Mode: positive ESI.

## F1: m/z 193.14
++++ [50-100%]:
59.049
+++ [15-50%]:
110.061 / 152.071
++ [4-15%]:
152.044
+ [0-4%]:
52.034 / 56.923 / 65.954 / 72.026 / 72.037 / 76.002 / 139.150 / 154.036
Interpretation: Unknown. Elutes at 644 s.

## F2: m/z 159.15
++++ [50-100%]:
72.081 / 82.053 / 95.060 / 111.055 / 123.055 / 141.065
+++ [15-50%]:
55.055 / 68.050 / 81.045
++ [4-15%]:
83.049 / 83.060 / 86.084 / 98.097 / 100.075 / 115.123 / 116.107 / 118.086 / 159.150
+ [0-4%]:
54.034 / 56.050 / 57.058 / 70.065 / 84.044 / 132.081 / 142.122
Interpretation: Fragments with one fitting formula: 116.107 C6H14NO+, 115.123 C6H15N2+, 100.075 C5H10NO+, 98.097 C6H12N+, 72.081 C4H10N+, 55.055 C4H7+. Elutes at 644 s.

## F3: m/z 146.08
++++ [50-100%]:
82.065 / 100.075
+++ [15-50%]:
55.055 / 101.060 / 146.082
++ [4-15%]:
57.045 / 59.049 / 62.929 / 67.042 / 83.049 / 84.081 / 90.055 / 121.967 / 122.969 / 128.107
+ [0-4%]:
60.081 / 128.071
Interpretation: Fragments with one fitting formula: 101.060 C5H9O2+, 100.075 C5H10NO+, 90.055 C3H8NO2+, 84.081 C5H10N+, 83.049 C5H7O+, 82.065 C5H8N+, 59.049 C3H7O+, 55.055 C4H7+. Elutes at 644 s.

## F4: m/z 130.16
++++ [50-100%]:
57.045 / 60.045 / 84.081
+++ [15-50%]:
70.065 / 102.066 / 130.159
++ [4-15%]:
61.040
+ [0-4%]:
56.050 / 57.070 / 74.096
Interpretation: Not annotated. Elutes at 645 s.

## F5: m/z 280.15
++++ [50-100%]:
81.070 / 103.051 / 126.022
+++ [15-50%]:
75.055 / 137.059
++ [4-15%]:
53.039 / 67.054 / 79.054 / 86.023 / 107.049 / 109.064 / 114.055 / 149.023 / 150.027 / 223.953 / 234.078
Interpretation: Fragments with one fitting formula: 114.055 C5H8NO2+, 109.064 C7H9O+, 103.051 C3H7N2O2+, 86.023 C3H4NO2+, 81.070 C6H9+, 79.054 C6H7+, 75.055 C2H7N2O+, 67.054 C5H7+, 53.039 C4H5+. Elutes at 645 s.

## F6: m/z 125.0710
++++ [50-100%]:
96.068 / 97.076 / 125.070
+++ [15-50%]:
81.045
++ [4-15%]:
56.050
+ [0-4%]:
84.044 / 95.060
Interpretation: Fragments with one fitting formula: 97.076 C5H9N2+, 81.045 C4H5N2+, 56.050 C3H6N+. Elutes at 646 s.

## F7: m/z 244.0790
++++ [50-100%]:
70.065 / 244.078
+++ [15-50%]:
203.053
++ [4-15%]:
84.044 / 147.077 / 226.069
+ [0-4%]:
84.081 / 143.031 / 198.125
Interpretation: Fragments with one fitting formula: 70.065 C4H8N+. Often a marker: 70.065 (proline immonium); isomers are possible. Elutes at 646 s.

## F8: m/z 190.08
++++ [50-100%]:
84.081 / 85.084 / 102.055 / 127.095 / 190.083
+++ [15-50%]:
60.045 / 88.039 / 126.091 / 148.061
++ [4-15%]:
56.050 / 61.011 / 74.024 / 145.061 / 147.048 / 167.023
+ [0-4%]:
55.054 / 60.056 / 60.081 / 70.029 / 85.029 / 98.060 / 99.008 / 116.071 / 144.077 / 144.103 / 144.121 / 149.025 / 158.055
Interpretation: Fragments with one fitting formula: 102.055 C4H8NO2+, 60.045 C2H6NO+. Elutes at 647 s.

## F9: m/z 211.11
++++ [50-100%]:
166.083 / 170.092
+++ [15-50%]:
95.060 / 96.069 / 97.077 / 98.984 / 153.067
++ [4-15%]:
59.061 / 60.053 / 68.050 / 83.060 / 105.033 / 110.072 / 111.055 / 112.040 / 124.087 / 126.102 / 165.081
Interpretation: Fragments with one fitting formula: 112.040 C5H6NO2+, 97.077 C5H9N2+, 59.061 C2H7N2+. Elutes at 647 s.

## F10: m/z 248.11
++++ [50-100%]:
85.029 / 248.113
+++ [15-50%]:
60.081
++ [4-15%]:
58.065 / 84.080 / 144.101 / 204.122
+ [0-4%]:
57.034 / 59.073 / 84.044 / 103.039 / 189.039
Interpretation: Fragments with one fitting formula: 60.081 C3H10N+, 58.065 C3H8N+. Elutes at 647 s.

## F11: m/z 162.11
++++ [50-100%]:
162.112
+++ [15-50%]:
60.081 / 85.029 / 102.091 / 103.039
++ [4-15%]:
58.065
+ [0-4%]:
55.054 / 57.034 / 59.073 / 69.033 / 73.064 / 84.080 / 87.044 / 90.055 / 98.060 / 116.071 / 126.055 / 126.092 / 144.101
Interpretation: Unassigned. Elutes at 648 s.

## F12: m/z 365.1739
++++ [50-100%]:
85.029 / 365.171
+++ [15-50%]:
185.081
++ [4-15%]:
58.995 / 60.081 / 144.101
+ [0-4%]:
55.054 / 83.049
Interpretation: Fragments with one fitting formula: 85.029 C4H5O2+, 60.081 C3H10N+. Often a marker: 85.029 (the acylcarnitine marker); isomers are possible. Elutes at 648 s.

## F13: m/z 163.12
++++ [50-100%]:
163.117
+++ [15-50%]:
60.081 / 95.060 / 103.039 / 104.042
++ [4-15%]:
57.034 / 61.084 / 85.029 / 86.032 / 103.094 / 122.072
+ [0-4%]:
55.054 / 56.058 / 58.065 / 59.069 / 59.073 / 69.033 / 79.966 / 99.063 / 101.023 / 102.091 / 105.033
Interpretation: Fragments with one fitting formula: 102.091 C5H12NO+, 60.081 C3H10N+, 58.065 C3H8N+, 55.054 C4H7+. Elutes at 648 s.

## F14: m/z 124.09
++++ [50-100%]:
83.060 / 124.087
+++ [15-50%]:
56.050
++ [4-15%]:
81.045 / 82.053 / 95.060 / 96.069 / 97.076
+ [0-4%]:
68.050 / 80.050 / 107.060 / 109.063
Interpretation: No annotation. Elutes at 649 s.

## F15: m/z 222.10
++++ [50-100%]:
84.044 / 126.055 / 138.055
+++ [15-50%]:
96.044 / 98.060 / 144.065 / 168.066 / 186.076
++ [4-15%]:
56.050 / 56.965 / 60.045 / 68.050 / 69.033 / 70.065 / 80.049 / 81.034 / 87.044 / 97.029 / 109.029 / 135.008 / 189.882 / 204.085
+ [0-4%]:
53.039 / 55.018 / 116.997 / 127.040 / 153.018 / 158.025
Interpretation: Fragments with one fitting formula: 168.066 C8H10NO3+, 98.060 C5H8NO+, 87.044 C4H7O2+, 84.044 C4H6NO+, 80.049 C5H6N+, 70.065 C4H8N+, 69.033 C4H5O+, 68.050 C4H6N+, 60.045 C2H6NO+, 56.050 C3H6N+. Often a marker: 84.044 (glutamate or glutamine fragment); isomers are possible. Elutes at 650 s.

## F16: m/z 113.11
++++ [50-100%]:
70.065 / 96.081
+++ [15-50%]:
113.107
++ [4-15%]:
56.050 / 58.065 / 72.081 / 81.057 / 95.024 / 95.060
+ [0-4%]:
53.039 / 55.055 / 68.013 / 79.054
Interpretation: No annotation. Elutes at 650 s.

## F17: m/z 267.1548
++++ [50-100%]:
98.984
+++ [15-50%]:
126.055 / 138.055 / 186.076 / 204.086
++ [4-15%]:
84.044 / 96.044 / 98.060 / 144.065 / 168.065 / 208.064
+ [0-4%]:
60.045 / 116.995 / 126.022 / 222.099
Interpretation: Unknown. Elutes at 651 s.

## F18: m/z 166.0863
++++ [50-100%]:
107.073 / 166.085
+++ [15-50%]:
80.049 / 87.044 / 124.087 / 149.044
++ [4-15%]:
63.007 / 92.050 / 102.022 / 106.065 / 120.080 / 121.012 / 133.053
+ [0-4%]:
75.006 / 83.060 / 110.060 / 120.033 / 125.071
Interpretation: Fragments with one fitting formula: 124.087 C6H10N3+, 120.080 C8H10N+, 106.065 C7H8N+, 92.050 C6H6N+, 87.044 C4H7O2+, 80.049 C5H6N+. Elutes at 651 s.

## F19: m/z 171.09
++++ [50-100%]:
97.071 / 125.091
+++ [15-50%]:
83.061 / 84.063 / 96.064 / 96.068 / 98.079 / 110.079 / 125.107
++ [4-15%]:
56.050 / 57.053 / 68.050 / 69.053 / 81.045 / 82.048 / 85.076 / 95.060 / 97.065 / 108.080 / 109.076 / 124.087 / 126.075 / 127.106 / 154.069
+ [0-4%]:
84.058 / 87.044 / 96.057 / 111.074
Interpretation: Fragments with one fitting formula: 109.076 C6H9N2+, 95.060 C5H7N2+, 83.061 C4H7N2+, 81.045 C4H5N2+, 68.050 C4H6N+, 56.050 C3H6N+. Elutes at 651 s.

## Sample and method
Source: Homo sapiens
Instrument: Q Exactive
Preparation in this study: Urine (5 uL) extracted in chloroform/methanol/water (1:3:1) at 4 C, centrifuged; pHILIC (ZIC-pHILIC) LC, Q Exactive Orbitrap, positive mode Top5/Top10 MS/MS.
Method: pHILIC, Q Exactive, positive mode MS/MS
Material: urine
Extract: chloroform/methanol/water (1:3:1)
Smoking: ExSmoker
Clinical group: resistant hypertension patients
Dataset: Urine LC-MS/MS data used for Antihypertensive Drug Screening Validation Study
